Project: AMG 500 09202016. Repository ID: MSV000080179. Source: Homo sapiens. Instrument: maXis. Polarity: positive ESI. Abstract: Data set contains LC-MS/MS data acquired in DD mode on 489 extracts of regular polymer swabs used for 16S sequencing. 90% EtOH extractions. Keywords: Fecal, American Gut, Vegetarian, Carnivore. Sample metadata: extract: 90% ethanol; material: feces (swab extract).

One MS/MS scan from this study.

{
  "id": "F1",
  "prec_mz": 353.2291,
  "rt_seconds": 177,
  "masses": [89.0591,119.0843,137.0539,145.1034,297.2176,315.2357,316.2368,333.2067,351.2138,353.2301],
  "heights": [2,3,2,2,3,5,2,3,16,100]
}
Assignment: Best ion formula, uncertain: C18H34NaO5+. This ion alone may not settle the call.
